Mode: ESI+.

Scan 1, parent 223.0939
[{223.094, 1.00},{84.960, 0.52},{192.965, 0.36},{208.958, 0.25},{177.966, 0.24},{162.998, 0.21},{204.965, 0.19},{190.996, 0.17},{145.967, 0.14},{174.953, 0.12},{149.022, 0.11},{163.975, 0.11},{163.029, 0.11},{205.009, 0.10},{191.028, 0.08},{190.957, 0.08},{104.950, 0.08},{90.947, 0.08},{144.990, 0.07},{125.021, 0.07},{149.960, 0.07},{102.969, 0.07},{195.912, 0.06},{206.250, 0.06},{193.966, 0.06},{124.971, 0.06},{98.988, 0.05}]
Ion formula probably C10H16NaO4+. Another ion of the same compound would help confirm this. Much of the strong signal is not assigned to this ion. RT = 282 s

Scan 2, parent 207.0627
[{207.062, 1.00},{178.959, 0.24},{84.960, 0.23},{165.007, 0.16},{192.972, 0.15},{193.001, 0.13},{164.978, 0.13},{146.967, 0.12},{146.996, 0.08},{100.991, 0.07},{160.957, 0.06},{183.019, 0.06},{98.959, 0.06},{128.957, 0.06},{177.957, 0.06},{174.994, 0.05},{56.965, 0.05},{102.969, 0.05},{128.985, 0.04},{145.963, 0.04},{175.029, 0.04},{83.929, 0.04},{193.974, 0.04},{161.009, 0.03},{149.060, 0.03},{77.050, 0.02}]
Ion formula probably C9H12NaO4+. This spectrum alone may not be enough to confirm it. Much of the strong signal is not assigned to this ion. RT = 340 s

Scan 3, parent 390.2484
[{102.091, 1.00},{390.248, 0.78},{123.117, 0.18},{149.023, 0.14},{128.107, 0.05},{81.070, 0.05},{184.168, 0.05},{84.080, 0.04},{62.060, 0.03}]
Ion C19H36NO7+, likely [M+H]+ of C19H35NO7; structure open. RT = 318 s.
Ranked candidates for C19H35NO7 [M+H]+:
  0.16 CC1(C)CC(OC(=O)CCC(=O)OCCOCCO)CC(C)(C)N1CCO (in silico)
  0.84 other
Peaks:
  81.070 C6H9+
  102.091 C5H12NO+
  123.117 C9H15+
  128.107 C7H14NO+
  149.023 C8H5O3+
  390.248 precursor

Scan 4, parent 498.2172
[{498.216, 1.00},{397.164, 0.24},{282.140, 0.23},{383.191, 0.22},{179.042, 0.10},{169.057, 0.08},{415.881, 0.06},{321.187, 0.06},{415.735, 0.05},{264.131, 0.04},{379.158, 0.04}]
Ion C19H33N5NaO9+, likely [M+Na]+ of C19H33N5O9; structure open. Another ion of the same compound would help confirm this. RT = 278 s.
Peaks:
  179.042 C6H8N2NaO3+
  282.140 C8H20N5O6+
  379.158 C15H24N4NaO6+ (loss of C4H9NO3)
  498.216 precursor

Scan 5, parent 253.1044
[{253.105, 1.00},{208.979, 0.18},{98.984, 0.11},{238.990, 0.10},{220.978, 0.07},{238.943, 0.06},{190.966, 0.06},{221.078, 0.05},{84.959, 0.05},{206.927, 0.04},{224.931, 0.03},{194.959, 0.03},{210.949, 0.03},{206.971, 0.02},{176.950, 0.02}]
Likely inorganic or metal-containing ion. RT = 313 s

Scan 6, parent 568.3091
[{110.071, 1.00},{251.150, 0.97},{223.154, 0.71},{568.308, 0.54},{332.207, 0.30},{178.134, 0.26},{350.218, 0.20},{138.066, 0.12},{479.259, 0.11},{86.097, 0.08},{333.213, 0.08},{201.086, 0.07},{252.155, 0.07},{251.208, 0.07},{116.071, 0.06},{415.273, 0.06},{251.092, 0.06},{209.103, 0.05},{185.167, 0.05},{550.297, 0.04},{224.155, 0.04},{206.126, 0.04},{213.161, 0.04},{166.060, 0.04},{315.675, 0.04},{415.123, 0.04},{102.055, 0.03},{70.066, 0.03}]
Ion C25H42N7O8+, likely [M+H]+ of C25H41N7O8; structure open. RT = 298 s.
Peaks:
  86.097 C5H12N+
  110.071 C5H8N3+
  116.071 C5H10NO2+
  138.066 C6H8N3O+
  178.134 C10H16N3+
  201.086 C8H13N2O4+
  251.092 C14H11N4O+
  251.150 C12H19N4O2+
  251.208 C10H27N4O3+
  479.259 C22H35N6O6+ (loss of C3H7NO2)
  550.297 C25H40N7O7+ (loss of H2O)
  568.308 precursor

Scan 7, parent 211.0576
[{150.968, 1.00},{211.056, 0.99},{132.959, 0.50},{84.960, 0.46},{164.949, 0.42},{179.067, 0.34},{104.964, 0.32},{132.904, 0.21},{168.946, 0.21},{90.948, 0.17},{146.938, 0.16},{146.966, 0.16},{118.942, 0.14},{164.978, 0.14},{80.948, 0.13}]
Likely inorganic or metal-containing ion. RT = 307 s

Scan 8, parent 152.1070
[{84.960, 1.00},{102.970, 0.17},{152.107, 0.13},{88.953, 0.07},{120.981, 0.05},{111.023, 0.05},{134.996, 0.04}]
Ion formula probably C9H14NO+. Much of the strong signal is not assigned to this ion. RT = 279 s

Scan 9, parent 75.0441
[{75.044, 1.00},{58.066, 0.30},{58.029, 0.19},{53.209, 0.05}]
Ion C3H7O2+, likely [M+H]+ of C3H6O2; structure open. RT = 296 s

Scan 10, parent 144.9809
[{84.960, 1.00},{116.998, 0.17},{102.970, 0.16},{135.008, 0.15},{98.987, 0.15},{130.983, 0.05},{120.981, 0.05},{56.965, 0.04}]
Likely inorganic or metal-containing ion. RT = 303 s

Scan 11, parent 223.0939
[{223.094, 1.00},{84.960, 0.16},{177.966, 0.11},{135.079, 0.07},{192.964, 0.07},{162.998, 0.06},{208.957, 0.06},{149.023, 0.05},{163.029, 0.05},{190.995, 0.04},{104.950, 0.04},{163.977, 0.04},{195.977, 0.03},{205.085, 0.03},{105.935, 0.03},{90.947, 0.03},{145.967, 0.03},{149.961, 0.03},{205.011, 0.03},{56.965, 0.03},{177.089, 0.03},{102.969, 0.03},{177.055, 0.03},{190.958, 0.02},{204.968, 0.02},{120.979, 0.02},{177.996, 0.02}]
Ion formula probably C10H16NaO4+. Another ion of the same compound would help confirm this. RT = 327 s

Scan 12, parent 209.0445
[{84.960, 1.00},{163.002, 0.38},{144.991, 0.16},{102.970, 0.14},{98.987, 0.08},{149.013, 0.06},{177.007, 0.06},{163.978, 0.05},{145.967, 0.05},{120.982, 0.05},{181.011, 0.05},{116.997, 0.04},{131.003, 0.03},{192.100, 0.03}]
Reads as calcium adduct ion (CaC5H12N3O2Na+). RT = 324 s

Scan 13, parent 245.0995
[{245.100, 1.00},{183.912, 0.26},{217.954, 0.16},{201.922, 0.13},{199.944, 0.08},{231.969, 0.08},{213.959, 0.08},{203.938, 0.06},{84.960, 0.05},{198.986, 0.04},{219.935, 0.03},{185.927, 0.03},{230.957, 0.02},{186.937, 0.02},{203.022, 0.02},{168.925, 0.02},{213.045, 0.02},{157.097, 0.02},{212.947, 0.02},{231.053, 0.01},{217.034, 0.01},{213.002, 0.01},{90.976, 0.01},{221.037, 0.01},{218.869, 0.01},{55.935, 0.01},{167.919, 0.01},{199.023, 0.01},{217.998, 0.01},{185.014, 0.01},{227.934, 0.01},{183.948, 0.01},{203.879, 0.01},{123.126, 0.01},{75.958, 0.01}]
Likely inorganic or metal-containing ion. RT = 314 s

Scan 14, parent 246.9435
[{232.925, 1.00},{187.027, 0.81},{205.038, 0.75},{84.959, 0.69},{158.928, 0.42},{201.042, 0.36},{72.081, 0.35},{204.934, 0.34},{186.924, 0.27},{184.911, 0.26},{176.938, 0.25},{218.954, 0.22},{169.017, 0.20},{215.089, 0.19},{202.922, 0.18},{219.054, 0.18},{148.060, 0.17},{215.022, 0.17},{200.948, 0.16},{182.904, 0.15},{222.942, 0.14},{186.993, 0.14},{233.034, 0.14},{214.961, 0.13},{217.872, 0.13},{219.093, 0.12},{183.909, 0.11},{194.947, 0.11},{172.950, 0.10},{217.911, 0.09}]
Likely inorganic or metal-containing ion. RT = 279 s

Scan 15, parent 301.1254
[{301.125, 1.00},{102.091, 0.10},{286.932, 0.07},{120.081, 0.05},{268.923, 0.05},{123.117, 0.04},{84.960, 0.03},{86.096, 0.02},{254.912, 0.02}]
Formula: undetermined. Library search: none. RT = 285 s

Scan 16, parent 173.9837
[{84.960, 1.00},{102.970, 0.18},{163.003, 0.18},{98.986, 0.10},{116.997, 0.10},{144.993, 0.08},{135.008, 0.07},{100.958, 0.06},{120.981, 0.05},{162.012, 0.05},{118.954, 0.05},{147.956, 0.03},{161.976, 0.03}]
Likely inorganic or metal-containing ion. RT = 338 s

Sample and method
Sample origin: Mus musculus
Acquired on: Q Exactive HF
Material: pancreatic islets
Study: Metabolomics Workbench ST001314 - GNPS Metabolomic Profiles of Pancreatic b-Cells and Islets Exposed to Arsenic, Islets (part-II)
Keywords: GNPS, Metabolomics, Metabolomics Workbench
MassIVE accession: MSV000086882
